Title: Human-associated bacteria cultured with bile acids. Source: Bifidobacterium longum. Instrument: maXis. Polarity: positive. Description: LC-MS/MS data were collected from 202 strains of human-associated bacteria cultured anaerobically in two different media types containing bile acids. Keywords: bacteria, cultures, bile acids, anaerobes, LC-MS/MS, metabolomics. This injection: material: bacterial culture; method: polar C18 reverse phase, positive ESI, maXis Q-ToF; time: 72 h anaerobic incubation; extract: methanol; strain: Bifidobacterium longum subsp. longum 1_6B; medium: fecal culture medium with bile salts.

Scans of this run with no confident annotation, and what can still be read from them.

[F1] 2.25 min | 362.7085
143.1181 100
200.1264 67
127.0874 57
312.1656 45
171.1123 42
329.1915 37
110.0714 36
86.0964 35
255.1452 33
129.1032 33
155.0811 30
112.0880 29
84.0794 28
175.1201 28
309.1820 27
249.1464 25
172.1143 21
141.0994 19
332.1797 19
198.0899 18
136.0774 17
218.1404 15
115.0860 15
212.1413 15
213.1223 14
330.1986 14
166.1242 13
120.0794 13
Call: Fragments with one fitting formula: 143.1181 C7H15N2O+, 127.0874 C6H11N2O+, 115.0860 C5H11N2O+, 86.0964 C5H12N+. Commonly read as 86.0964 (leucine or isoleucine immonium), though other structures fit. No formula scored well. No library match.

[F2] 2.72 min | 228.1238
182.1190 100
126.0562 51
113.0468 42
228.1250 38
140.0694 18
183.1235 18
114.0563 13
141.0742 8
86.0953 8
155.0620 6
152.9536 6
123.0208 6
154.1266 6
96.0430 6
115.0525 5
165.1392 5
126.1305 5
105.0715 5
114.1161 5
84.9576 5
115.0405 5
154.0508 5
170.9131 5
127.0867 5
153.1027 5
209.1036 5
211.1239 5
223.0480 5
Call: Ion formula C11H18NO4+; adduct and structure open. This scan alone may not settle the call.

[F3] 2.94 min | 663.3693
227.1764 100 C12H23N2O2+
286.1399 74 C12H20N3O5+
86.0957 64 C5H12N+
120.0832 55
399.2267 37 C23H31N2O4+
199.1815 29 C11H23N2O+
226.1167 24
385.2014 24 C23H29O5+
358.2174 23
136.0739 22 C6H8N4+•
84.0461 18
187.1125 18 C13H15O+
391.1760 17 C21H27O7+
400.2374 17 C14H34N5O8+
240.1317 16
116.0725 16
353.2251 16 C27H29+
595.2388 15
375.2047 14 C21H29NO5+•
261.1292 14 C8H17N6O4+
573.2617 14
357.2160 14 C21H29N2O3+
377.2202 13
419.1952 13 C22H29NO7+•
211.1437 13 C11H19N2O2+
242.1895 13 C17H24N+
487.2853 13 C21H39N6O7+
445.0450 13
Call: Likely formula C32H50N6O9 ([M+H]+, ion C32H51N6O9+). This scan alone may not settle the call. Estimated probability 0.84.

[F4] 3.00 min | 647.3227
183.1500 100 C10H19N2O+
211.1458 66
318.1796 50
205.1052 48
157.0970 30 C7H13N2O2+
217.1373 26 C10H21N2OS+
86.0951 24
416.2219 23
184.1395 22
644.0241 19
101.0697 17
184.1627 16
241.1590 16 C17H21O+
185.1348 16 C11H21S+
228.1869 16 C17H24+•
243.1349 15
331.7576 15
227.1039 15 C11H11N6+
443.2342 15
271.1706 14
632.3628 14
547.1985 14 C24H31N6O7S+
153.0987 13
161.0727 13
264.1370 13
291.1584 13
415.2357 13
424.6895 13
Call: Likely formula C31H46N6O7S ([M+H]+, ion C31H47N6O7S+). This scan alone may not settle the call. Estimated probability 0.89.

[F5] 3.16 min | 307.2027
120.0798 100 C8H10N+
166.0826 31
208.1337 15 C12H18NO2+ (loss of C5H9NO)
209.0722 13
142.9472 10
168.8680 9
148.9021 9
196.1317 9
293.1512 9
296.0482 9
160.0047 9
275.1105 9
146.0959 8 C10H12N+
241.8569 8
121.0818 8
159.0113 8
155.0914 8
120.1450 7
123.0808 7 C8H11O+
167.0494 7 C12H7O+
216.0968 7
220.9361 7
251.0049 7
126.0890 7
170.0965 7
271.0889 7
142.8938 7
169.0218 7
Call: Best ion formula, uncertain: C17H27N2O3+. This scan alone may not settle the call. Estimated probability 0.74.
Possible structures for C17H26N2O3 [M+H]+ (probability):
2-(heptylcarbamoylamino)-3-phenylpropanoic acid, CCCCCCCNC(=O)NC(Cc1ccccc1)C(=O)O, p=11%
CCCCCCCC(=O)NC(Cc1ccccc1)C(=O)NO, p=3%
2-(heptan-2-ylcarbamoylamino)-3-phenylpropanoic acid, CCCCCC(C)NC(=O)NC(Cc1ccccc1)C(=O)O, p=3%
not listed, p=83%

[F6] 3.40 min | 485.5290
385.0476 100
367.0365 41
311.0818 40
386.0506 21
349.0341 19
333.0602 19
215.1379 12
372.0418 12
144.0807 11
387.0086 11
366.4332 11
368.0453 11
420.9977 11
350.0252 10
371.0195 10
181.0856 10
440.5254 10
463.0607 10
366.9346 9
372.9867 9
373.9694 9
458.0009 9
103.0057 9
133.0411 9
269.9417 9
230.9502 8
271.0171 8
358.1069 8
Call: Fragments with one fitting formula: 144.0807 C10H10N+. No formula scored well. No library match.

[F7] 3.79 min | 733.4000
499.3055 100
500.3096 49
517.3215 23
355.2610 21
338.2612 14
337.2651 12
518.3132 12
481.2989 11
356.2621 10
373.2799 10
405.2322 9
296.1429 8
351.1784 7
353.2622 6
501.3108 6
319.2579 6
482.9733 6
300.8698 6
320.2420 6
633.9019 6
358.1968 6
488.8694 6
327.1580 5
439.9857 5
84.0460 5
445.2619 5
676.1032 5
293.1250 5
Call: Ion formula C36H61O15+; adduct and structure open. This scan alone may not settle the call. Some main peaks are unassigned, so the spectrum may be mixed.

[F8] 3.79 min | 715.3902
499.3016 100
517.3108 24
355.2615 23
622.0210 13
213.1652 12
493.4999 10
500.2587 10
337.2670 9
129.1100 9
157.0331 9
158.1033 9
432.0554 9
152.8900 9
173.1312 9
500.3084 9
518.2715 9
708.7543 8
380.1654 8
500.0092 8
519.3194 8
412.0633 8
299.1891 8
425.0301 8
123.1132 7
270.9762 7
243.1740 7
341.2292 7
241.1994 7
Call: Best ion formula, uncertain: C36H59O14+. Another ion of the same compound would help confirm this. Some main peaks are unassigned, so the spectrum may be mixed.
